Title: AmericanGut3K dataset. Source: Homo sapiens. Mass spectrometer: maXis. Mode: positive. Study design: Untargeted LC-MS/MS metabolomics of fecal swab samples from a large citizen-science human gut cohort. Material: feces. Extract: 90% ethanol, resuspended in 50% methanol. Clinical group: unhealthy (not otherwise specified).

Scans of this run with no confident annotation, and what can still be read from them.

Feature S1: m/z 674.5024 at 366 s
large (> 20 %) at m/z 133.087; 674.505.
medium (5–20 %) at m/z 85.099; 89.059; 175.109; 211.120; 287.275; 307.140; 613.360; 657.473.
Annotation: Losses from the precursor: NH3 to 657.473. Small ions: 89.059 C4H9O2+.

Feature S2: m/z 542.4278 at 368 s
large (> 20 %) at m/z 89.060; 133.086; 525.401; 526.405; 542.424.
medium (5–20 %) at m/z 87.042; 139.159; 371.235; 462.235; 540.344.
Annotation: Losses from the precursor: NH3 to 525.401. Small ions: 133.086 C6H13O3+, 89.060 C4H9O2+.

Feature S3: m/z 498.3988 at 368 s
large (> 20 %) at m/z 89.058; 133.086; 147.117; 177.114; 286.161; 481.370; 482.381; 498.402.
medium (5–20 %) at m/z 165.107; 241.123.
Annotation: Losses from the precursor: NH3 to 481.370. Small ions: 147.117 C11H15+, 133.086 C6H13O3+.

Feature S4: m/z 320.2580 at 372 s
large (> 20 %) at m/z 121.064 [C8H9O+ loss of C12H25NO]; 138.090; 320.257 [C20H34NO2+ (precursor)].
medium (5–20 %) at m/z 83.084; 96.093; 139.097; 152.109; 200.197.
small (≤ 5 %) at m/z 122.107; 174.092.
Annotation: The ion is C20H34NO2+. A better scan would help confirm this.

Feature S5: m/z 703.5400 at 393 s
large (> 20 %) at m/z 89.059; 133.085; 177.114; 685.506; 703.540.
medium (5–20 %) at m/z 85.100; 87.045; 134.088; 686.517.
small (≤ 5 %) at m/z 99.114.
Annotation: Small ions: 89.059 C4H9O2+, 87.045 C4H7O2+, 85.100 C6H13+.

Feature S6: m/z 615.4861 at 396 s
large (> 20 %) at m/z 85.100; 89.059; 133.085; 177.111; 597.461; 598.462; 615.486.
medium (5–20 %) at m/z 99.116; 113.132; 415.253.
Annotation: Small ions: 113.132 C8H17+, 99.116 C7H15+, 89.059 C4H9O2+.

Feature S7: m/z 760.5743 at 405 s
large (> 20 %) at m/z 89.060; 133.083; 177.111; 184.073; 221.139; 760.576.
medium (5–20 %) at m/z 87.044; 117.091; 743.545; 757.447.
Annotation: Losses from the precursor: NH3 to 743.545. Small ions: 117.091 C6H13O2+, 89.060 C4H9O2+, 87.044 C4H7O2+.

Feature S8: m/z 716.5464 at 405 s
large (> 20 %) at m/z 89.059 [C4H9O2+]; 133.088; 177.114 [C11H15NO+•]; 716.548 [C36H78NO12+ (precursor)].
medium (5–20 %) at m/z 85.101 [C6H13+]; 127.149; 142.089; 311.279; 692.095; 700.515 [C35H74NO12+ loss of CH4].
Annotation: Best ion formula, uncertain: C36H78NO12+. A better scan would help confirm this.

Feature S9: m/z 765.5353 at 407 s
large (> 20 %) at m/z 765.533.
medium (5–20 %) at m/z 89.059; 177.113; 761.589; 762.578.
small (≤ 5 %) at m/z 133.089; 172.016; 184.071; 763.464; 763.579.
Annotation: Small ions: 89.059 C4H9O2+.

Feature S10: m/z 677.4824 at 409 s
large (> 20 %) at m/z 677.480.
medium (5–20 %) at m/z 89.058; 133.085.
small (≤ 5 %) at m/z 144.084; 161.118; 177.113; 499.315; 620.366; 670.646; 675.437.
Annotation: Best ion formula, uncertain: C34H70NaO11+. This ion alone may not settle the call.

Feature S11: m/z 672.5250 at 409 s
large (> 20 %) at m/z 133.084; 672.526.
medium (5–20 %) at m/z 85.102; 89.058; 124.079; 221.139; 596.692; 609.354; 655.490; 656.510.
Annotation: Best ion formula, uncertain: C34H74NO11+.

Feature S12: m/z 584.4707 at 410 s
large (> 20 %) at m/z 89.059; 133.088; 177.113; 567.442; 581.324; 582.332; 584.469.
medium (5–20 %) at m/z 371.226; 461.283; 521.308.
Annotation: Best ion formula, uncertain: C30H66NO9+.

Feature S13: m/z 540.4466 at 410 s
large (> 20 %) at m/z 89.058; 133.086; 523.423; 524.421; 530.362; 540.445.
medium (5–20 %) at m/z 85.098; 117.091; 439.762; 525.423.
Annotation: Best ion formula, uncertain: C28H62NO8+. A better scan would help confirm this.

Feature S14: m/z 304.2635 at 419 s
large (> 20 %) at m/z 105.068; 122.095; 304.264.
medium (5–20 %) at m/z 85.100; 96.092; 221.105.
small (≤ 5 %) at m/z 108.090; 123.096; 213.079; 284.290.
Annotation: The ion is C20H34NO+.

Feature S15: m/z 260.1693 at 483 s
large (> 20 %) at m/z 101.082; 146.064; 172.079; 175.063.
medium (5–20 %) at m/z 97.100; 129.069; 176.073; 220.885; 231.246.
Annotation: Unknown.

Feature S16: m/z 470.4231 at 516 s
large (> 20 %) at m/z 270.243 [C16H32NO2+].
medium (5–20 %) at m/z 88.075 [C4H10NO+]; 226.215 [C14H28NO+]; 250.253 [C17H32N+]; 271.240; 288.253 [C16H34NO3+ loss of C12H22O]; 353.164; 467.553; 468.409.
small (≤ 5 %) at m/z 127.112 [C8H15O+].
Annotation: The ion is C28H56NO4+. A better scan would help confirm this.
